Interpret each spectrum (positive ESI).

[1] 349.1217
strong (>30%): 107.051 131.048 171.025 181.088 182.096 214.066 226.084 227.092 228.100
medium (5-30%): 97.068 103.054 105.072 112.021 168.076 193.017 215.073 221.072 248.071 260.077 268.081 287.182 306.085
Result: Low-mass fragments fit 103.054 C8H7+. Retention 240 s.

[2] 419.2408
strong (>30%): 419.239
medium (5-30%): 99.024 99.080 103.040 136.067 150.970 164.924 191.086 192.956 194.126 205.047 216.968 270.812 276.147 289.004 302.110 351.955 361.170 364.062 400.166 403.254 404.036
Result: Best ion formula, uncertain: C22H36NaO6+. Another ion of the same compound would help confirm this. Retention 349 s.

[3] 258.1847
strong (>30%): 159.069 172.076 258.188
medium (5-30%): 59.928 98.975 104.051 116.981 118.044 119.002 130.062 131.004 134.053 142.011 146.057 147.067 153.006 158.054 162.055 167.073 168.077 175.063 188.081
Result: Ion C17H24NO+, likely [M+H]+ of C17H23NO; structure open. Much of the strong signal is not assigned to this ion. Retention 356 s.

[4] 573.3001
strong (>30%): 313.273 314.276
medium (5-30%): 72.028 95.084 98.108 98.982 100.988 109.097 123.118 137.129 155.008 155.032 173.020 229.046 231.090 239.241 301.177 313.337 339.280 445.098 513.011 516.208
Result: Tentatively the lipid LPI 16:0 (C25H49O12P, [M+H]+). A better scan would help confirm this. Estimated probability 0.69. Retention 387 s.
Peak formulas, by exact mass: 313.273 C19H37O3+; 229.046 C6H14O7P+; 173.020 C3H10O6P+; 123.118 C9H15+; 100.988 C3HO4+

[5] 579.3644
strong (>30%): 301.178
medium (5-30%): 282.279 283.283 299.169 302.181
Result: The ion is C34H52NaO6+. A better scan would help confirm this. Estimated probability 0.92. Retention 391 s.

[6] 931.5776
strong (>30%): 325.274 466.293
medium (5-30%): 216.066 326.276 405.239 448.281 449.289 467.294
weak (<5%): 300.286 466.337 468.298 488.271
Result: Best ion formula, uncertain: C44H89N2O14P2+. Estimated probability 0.81. Retention 395 s.
Peak formulas, by exact mass: 216.066 C12H10NO3+

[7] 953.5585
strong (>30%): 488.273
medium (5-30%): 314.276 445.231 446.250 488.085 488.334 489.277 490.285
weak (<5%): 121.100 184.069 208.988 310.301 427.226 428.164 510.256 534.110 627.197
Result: Probably LPE 17:1, C22H44NO7P, as [2M+Na]+. Another ion of the same compound would help confirm this. Estimated probability 0.74. Retention 396 s.
Peak formulas, by exact mass: 627.197 C23H42NaO14P2+

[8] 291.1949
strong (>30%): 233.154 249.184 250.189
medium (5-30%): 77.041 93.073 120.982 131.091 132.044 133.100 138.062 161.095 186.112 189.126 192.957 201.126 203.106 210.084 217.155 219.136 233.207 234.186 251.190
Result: Best ion formula, uncertain: C18H27O3+. Much of the strong signal is not assigned to this ion. Retention 397 s.

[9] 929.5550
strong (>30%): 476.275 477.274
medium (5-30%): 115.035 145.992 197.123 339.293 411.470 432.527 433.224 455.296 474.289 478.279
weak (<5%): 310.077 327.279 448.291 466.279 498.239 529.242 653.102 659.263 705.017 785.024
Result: Best ion formula, uncertain: C42H88N2NaO14P2+. Another ion of the same compound would help confirm this. Estimated probability 0.73. Retention 402 s.
Peak formulas, by exact mass: 659.263 C24H50N2NaO13P2+; 411.470 C27H59N2+

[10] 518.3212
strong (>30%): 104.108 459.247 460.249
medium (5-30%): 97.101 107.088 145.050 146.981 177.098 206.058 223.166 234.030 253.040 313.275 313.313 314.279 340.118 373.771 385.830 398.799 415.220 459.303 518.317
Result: Probably LPC 16:0, C24H50NO7P, as [M+Na]+. Estimated probability 0.75. Retention 404 s.
Peak formulas, by exact mass: 518.317 precursor; 459.247 C21H41NaO7P+ loss of C3H9N; 415.220 C19H37NaO6P+; 313.313 C20H41O2+; 313.275 C19H37O3+; 223.166 C12H24NaO2+; 146.981 C2H5NaO4P+; 145.050 C6H9O4+; 104.108 C5H14NO+; 97.101 C7H13+

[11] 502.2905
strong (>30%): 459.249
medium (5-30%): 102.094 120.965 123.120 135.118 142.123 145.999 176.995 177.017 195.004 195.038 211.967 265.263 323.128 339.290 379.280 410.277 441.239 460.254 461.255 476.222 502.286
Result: Ion C23H46NNaO7P+, likely [M+Na]+ of C23H46NO7P; structure open. Estimated probability 0.99. Retention 411 s.
Peak formulas, by exact mass: 502.286 precursor; 459.249 C21H41NaO7P+ loss of C2H5N; 441.239 C21H39NaO6P+ loss of C2H7NO; 410.277 C21H42NNaO3P+ loss of C2H4O4; 379.280 C21H40NaO4+; 339.290 C21H39O3+; 323.128 C13H24O7P+; 195.038 C4H13NaO5P+; 145.999 C4H5NO3P+; 142.123 C8H16NO+

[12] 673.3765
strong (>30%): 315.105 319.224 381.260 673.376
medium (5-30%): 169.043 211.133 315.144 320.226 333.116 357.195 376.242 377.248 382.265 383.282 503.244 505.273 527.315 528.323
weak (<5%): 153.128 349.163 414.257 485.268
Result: Ion C32H58NaO13+, likely [M+Na]+ of C32H58O13; structure open. A better scan would help confirm this. Estimated probability 0.71. Retention 414 s.
Possible structures for C32H58O13 [M+Na]+ (probability): Rha-Rha-C10-C10, CCCCCCCC(CC(=O)O)OC(=O)CC(CCCCCCC)OC1OC(C)C(O)C(O)C1OC1OC(C)C(O)C(O)C1O 28%; CCCCCCCC(CC(=O)O)OC(=O)CC(CCCCCCC)OC1OC(C)C(O)C(OC2OC(C)C(O)C(O)C2O)C1O 6%; CCCCCC(C)C(CC(=O)O)OC(=O)CC(OC1OC(C)C(O)C(O)C1OC1OC(C)C(O)C(O)C1O)C(C)CCCCC 5%; something else 61%
Peak formulas, by exact mass: 673.376 precursor; 527.315 C26H48NaO9+; 503.244 C22H40NaO11+; 383.282 C22H39O5+; 381.260 C20H38NaO5+; 315.105 C12H20NaO8+; 211.133 C12H19O3+; 153.128 C10H17O+

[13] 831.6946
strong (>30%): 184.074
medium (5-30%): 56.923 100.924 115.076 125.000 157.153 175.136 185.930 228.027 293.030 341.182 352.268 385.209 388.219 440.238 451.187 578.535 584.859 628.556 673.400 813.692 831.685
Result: Probably SM 42:1;O3, C47H95N2O7P, as [M+H]+. Estimated probability 0.75. Retention 420 s.
Peak formulas, by exact mass: 341.182 C13H30N2O6P+; 228.027 C5H11NO7P+; 184.074 C5H15NO4P+; 125.000 C2H6O4P+; 115.076 C6H11O2+

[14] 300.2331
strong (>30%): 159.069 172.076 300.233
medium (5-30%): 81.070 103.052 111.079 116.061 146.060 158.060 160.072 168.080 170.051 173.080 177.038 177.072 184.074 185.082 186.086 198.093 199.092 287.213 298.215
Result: Candidate ion formulas, none certain: C20H30NO+ (score 0.71, explains 46%). The first would be C20H29NO as [M+H]+. Assuming C20H30NO+: peaks explained: 172.076 C11H10NO+, 158.060 C10H8NO+, 146.060 C9H8NO+, 81.070 C6H9+. Retention 421 s.

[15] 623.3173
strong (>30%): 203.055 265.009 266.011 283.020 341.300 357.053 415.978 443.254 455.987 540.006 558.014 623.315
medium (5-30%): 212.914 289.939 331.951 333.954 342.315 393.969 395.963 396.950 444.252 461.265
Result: Neutral losses: C6H10O5 to 461.265, C6H12O6 to 443.254. Retention 423 s.

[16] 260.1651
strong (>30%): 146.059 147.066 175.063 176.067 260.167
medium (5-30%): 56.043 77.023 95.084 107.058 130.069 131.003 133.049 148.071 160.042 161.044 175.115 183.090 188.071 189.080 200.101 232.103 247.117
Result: [M+H]+ of C16H21NO2; probably 2-heptyl-3-hydroxy-4(1H)-Quinolone, CCCCCCCc1nc2ccccc2c(O)c1O or a near isomer. Retention 429 s.

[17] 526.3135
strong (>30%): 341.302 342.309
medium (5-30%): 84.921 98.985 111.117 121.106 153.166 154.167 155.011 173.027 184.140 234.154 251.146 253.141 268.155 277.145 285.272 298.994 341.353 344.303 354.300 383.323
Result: Best ion formula, uncertain: C24H49NO9P+. Retention 431 s.

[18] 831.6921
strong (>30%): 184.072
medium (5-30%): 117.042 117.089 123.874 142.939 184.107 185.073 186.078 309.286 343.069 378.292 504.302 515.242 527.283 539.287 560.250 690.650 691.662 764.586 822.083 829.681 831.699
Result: Best ion formula, uncertain: C47H96N2O7P+. Retention 447 s.
Peak formulas, by exact mass: 831.699 precursor; 690.650 C41H89NO4P+; 184.072 C5H15NO4P+

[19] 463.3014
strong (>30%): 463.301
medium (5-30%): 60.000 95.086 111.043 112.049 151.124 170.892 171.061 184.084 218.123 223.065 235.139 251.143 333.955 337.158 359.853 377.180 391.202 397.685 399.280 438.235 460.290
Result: Low-mass fragments fit 151.124 C9H15N2+, 95.086 C7H11+. Retention 448 s.

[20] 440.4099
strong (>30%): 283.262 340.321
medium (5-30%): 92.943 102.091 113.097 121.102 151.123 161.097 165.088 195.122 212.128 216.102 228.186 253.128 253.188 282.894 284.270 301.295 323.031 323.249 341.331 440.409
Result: Best ion formula, uncertain: C27H54NO3+. A better scan would help confirm this. Estimated probability 0.76. Retention 464 s.
Peak formulas, by exact mass: 440.409 precursor; 340.321 C21H42NO2+; 283.262 C18H35O2+; 161.097 C11H13O+; 121.102 C9H13+; 113.097 C7H13O+; 102.091 C5H12NO+

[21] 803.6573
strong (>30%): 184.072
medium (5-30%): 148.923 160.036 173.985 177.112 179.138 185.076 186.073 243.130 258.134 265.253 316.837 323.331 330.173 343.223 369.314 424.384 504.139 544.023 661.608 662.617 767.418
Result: Best ion formula, uncertain: C45H92N2O7P+. Retention 467 s.
Peak formulas, by exact mass: 662.617 C39H85NO4P+; 323.331 C22H43O+; 265.253 C18H33O+; 184.072 C5H15NO4P+; 179.138 C7H19N2O3+; 160.036 C2H11NO5P+

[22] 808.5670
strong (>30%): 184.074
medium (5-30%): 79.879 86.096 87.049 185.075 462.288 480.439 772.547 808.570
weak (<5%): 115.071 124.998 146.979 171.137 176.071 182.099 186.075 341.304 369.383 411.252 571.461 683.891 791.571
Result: Ion C42H83NO11P+, likely [M+H]+ of C42H82NO11P; structure open. Estimated probability 0.75. Retention 469 s.
Possible structures (probability): CCCCCCCCCCCCCCCC(=O)OCC(COP(=O)([O-])OCC[N+](C)(C)C)OC(=O)CCCCCCCC1OOC(CCCCCCCC)O1 as [M+H]+ 38%; CCCCCCCCCCCCCCCC(=O)OCC(COP(=O)(O)OCC[N+](C)(C)C)OC(=O)CCCCCCCC1OOOC1CCCCCCCC as [M]+ 11%; something else 51%
Peak formulas, by exact mass: 808.570 precursor; 772.547 C42H79NO9P+ loss of 2 H2O; 571.461 C33H63O7+; 480.439 C30H58NO3+; 341.304 C21H41O3+; 186.075 C8H12NO4+; 184.074 C5H15NO4P+; 176.071 C10H10NO2+; 171.137 C10H19O2+; 86.096 C5H12N+

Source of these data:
Source given for the study: Homo sapiens
Acquired on: maXis
Preparation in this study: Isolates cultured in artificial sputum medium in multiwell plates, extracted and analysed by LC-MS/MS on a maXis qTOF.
Material: culture
Medium: artificial sputum medium
Dataset: CF Strains ASM Media
